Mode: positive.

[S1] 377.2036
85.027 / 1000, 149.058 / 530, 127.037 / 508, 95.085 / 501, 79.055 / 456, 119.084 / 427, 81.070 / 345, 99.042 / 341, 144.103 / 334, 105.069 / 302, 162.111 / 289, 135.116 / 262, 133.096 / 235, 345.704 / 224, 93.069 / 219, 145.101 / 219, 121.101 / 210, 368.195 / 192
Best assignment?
By mass alone: 145.101 C11H13+, 135.116 C10H15+, 121.101 C9H13+, 95.085 C7H11+, 81.070 C6H9+. Observed at 229 s.

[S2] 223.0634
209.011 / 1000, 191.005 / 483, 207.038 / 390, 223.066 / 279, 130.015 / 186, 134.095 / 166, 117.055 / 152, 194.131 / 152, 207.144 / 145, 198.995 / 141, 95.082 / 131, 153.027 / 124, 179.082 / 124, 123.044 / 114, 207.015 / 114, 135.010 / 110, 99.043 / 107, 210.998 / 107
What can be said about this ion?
Ion formula probably C9H19S3+. A better scan would help confirm this. Much of the strong signal is not assigned to this ion. Observed at 230 s.

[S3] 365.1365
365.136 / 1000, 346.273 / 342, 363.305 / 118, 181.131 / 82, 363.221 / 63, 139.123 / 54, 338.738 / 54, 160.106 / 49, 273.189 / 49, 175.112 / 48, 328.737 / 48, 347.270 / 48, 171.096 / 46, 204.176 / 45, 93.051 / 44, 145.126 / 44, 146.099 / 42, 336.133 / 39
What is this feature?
Ion formula probably C20H22NaO5+. A better scan would help confirm this. Observed at 230 s.

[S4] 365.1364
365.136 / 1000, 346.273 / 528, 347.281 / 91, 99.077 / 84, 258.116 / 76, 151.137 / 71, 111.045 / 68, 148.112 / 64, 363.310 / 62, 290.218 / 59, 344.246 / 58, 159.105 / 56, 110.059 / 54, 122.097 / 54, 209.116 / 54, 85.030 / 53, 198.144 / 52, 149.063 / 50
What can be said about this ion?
Ion formula probably C20H22NaO5+. A better scan would help confirm this. Observed at 230 s.

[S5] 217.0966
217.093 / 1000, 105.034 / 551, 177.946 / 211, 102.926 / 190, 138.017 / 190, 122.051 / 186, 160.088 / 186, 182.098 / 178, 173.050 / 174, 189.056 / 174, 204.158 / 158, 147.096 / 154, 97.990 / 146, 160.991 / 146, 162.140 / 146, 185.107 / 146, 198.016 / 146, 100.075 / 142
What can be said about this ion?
No annotation. Observed at 231 s.

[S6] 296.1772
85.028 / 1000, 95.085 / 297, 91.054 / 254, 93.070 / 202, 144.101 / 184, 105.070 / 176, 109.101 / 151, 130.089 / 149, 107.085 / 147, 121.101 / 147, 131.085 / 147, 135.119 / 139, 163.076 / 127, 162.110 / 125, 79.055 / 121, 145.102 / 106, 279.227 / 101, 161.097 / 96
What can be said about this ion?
By mass alone: 145.102 C11H13+, 131.085 C10H11+, 121.101 C9H13+, 109.101 C8H13+, 107.085 C8H11+, 105.070 C8H9+, 93.070 C7H9+, 91.054 C7H7+, 85.028 C4H5O2+. Possible markers: 91.054 (benzyl or tropylium). Observed at 237 s.

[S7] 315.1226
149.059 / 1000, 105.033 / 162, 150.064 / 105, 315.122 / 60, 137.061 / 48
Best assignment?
Tentatively Diethylene glycol dibenzoate, O=C(OCCOCCOC(=O)c1ccccc1)c1ccccc1 or a related isomer (C18H18O5, [M+H]+). A better scan would help confirm this. Observed at 240 s.
Peak assignments: 105.033 = C7H5O+; 149.059 = C9H9O2+; 315.122 = C18H19O5+ (precursor)
Structure candidates for C18H18O5 [M+H]+, most likely first: 0.40 Diethylene glycol dibenzoate, O=C(OCCOCCOC(=O)c1ccccc1)c1ccccc1; 0.60 something else

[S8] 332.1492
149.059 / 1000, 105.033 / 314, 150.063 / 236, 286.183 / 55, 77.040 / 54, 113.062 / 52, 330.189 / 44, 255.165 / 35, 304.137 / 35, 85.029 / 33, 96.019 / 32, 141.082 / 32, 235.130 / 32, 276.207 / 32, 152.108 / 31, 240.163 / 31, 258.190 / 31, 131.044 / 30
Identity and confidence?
Ion formula C18H22NO5+; adduct and structure open. A better scan would help confirm this. Observed at 241 s.
Peak assignments: 105.033 = C7H5O+; 149.059 = C9H9O2+

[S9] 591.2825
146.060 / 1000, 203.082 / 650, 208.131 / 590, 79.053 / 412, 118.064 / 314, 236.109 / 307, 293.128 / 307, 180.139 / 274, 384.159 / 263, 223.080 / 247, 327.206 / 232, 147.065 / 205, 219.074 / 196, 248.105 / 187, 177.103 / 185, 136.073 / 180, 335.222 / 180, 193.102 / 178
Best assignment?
Ion formula probably C32H39N4O7+. Observed at 242 s.
Peak assignments: 146.060 = C9H8NO+; 180.139 = C11H18NO+; 203.082 = C11H11N2O2+; 223.080 = C8H15O7+; 248.105 = C17H14NO+; 293.128 = C18H17N2O2+; 327.206 = C20H27N2O2+; 384.159 = C25H22NO3+

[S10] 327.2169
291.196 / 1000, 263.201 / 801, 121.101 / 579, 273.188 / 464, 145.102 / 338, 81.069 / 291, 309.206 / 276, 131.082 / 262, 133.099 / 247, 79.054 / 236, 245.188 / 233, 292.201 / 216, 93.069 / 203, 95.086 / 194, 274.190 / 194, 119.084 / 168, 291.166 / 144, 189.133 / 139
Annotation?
Ion formula C18H31O5+; adduct and structure open. A better scan would help confirm this. Observed at 243 s.

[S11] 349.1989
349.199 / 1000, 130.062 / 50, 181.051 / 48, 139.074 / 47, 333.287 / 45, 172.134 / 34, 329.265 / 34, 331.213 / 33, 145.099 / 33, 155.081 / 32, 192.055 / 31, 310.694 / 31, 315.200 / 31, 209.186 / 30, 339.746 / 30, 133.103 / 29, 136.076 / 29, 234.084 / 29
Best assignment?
Ion formula C18H30NaO5+; adduct and structure open. This ion alone may not settle the call. Observed at 244 s.

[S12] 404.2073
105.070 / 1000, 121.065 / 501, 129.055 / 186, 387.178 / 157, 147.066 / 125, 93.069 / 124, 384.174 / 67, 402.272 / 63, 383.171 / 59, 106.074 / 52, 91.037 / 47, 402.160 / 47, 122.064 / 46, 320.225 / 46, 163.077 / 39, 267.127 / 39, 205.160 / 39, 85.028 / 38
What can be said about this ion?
Ion formula probably C23H26N5O2+. Observed at 245 s.
Peak assignments: 93.069 = C7H9+; 105.070 = C8H9+; 121.065 = C8H9O+; 147.066 = C7H7N4+
Structure candidates for C23H27N5O3 [M+H-H2O]+, most likely first: 0.30 Prazobind, COc1cc2nc(N3CCN(C(=O)C4=CC5C=CC4CC5)CC3)nc(N)c2cc1OC; 0.70 something else

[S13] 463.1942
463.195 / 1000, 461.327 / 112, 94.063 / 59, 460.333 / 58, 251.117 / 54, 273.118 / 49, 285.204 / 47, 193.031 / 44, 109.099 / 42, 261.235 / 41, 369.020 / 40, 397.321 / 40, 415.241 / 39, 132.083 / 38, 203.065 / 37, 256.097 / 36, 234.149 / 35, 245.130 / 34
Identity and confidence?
No confident match or formula. Observed at 246 s.

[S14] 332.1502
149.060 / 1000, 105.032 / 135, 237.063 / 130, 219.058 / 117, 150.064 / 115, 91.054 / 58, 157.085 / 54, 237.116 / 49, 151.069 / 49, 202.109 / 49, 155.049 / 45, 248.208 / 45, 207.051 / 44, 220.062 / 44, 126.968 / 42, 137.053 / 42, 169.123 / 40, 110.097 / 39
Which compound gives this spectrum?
Ion formula C18H22NO5+; adduct and structure open. A better scan would help confirm this. Observed at 249 s.
Peak assignments: 91.054 = C7H7+; 149.060 = C9H9O2+; 155.049 = C11H7O+; 157.085 = C8H13O3+; 169.123 = C10H17O2+; 237.063 = C11H11NO5+•
Structure candidates for C18H18O5 [M+NH4]+, most likely first: 0.30 Diethylene glycol dibenzoate, O=C(OCCOCCOC(=O)c1ccccc1)c1ccccc1; 0.70 something else

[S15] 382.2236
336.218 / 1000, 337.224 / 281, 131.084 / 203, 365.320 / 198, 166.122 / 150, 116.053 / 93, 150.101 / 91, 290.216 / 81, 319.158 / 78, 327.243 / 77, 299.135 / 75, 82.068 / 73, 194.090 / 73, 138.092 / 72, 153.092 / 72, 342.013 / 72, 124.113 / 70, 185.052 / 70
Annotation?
Ion formula C20H32NO6+; adduct and structure open. A better scan would help confirm this. Observed at 250 s.

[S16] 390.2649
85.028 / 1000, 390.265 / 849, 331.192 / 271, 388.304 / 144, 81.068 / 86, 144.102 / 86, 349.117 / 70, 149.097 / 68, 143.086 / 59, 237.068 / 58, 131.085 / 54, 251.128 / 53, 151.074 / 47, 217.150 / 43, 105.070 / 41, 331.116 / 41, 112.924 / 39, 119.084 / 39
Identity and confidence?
Ion formula C23H36NO4+; adduct and structure open. A better scan would help confirm this. Observed at 251 s.
Peak assignments: 85.028 = C4H5O2+; 105.070 = C8H9+; 131.085 = C10H11+; 143.086 = C11H11+; 144.102 = C7H14NO2+; 149.097 = C10H13O+; 251.128 = C14H19O4+; 390.265 = C23H36NO4+ (precursor)

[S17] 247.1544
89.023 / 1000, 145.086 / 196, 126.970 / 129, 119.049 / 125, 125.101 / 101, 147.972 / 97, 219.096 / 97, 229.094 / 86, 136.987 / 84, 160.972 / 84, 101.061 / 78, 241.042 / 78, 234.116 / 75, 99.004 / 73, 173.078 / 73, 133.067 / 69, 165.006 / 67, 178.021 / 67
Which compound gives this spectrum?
Ion formula probably C12H23O5+. Observed at 252 s.
Peak assignments: 89.023 = C3H5O3+; 119.049 = C8H7O+; 145.086 = C7H13O3+
Structure candidates for C12H22O5 [M+H]+, most likely first: 0.07 dibutyl (s)-malate, CCCCOC(=O)CC(O)C(=O)OCCCC; 0.06 butyl 2-(2-butoxy-2-oxoethoxy)acetate, CCCCOC(=O)COCC(=O)OCCCC; 0.87 something else

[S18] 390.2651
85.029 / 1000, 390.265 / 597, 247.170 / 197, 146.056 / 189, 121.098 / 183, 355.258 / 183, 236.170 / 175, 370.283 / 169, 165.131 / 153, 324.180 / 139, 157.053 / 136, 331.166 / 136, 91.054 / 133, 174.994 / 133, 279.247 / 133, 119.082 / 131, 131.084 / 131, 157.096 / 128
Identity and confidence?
Ion formula probably C23H36NO4+. A better scan would help confirm this. Observed at 253 s.

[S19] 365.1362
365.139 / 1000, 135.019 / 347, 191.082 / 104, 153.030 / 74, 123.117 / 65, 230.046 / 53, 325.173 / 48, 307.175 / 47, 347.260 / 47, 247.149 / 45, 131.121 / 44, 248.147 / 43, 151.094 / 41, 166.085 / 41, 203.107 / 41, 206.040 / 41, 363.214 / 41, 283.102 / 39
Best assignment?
By mass alone: 123.117 C9H15+. Observed at 253 s.

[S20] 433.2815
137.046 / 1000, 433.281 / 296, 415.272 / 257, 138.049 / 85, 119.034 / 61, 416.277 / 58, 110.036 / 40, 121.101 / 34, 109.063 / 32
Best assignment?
Ion formula probably C23H37N4O4+. Observed at 254 s.
Peak assignments: 119.034 = C4H7O4+; 137.046 = C5H5N4O+; 433.281 = C23H37N4O4+ (precursor)

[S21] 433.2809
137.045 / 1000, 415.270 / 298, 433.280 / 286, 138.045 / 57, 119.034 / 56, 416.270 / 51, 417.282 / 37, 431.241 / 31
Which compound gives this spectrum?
Ion formula probably C23H37N4O4+. Observed at 254 s.
Peak assignments: 137.045 = C5H5N4O+; 415.270 = C23H35N4O3+ (H2O lost); 433.280 = C23H37N4O4+ (precursor)

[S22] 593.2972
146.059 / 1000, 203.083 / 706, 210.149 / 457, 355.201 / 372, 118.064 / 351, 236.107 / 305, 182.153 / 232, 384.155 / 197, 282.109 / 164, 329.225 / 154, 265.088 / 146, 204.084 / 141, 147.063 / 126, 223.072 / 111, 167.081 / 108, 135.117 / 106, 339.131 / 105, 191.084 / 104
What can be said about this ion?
Ion formula probably C32H41N4O7+. Observed at 255 s.
Peak assignments: 118.064 = C8H8N+; 135.117 = C10H15+; 146.059 = C9H8NO+; 167.081 = C8H11N2O2+; 182.153 = C11H20NO+; 191.084 = C15H11+; 210.149 = C12H20NO2+; 236.107 = C16H14NO+; 265.088 = C20H11N+•; 329.225 = C25H29+; 339.131 = C16H21NO7+•; 355.201 = C21H27N2O3+; 384.155 = C20H22N3O5+

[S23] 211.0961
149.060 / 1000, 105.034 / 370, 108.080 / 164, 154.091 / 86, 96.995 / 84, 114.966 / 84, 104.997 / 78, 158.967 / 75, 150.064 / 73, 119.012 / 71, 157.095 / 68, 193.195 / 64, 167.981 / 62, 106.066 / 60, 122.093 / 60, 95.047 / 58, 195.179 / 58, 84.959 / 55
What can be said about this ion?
Ion C11H15O4+, likely [M+H]+ of C11H14O4; structure open. Observed at 256 s.
Peak assignments: 105.034 = C7H5O+; 149.060 = C9H9O2+ (C2H6O2 lost)
Structure candidates for C11H14O4 [M+H]+, most likely first: 0.33 2-(2-Hydroxyethoxy)ethyl benzoate, O=C(OCCOCCO)c1ccccc1; 0.67 something else

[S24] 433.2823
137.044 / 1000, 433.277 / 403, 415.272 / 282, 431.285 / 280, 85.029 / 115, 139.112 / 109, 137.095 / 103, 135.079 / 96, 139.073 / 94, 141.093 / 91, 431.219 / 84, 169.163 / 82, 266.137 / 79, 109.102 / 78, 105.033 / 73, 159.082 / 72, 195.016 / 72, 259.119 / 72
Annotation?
Mass differences fit H2O to 415.272. By mass alone: 139.112 C9H15O+, 109.102 C8H13+, 85.029 C4H5O2+. Observed at 256 s.

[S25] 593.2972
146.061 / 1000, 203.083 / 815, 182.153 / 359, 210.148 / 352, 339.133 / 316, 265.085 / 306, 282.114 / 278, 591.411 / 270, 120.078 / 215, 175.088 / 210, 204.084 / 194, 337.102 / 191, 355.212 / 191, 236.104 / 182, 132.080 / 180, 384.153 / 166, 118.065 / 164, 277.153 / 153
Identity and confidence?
Ion formula probably C32H41N4O7+. Observed at 257 s.
Peak assignments: 118.065 = C8H8N+; 132.080 = C9H10N+; 182.153 = C11H20NO+; 210.148 = C12H20NO2+; 236.104 = C13H16O4+•; 265.085 = C17H13O3+; 282.114 = C20H14N2+•; 337.102 = C15H17N2O7+; 339.133 = C19H19N2O4+; 384.153 = C20H22N3O5+

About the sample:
Sample origin: Homo sapiens
MS platform: maXis
Recent antibiotic use: <1 month
Extract: ethanol extraction
Material: stool
Title: CMI - UVA Fecal Metabolomics 10.11.2018
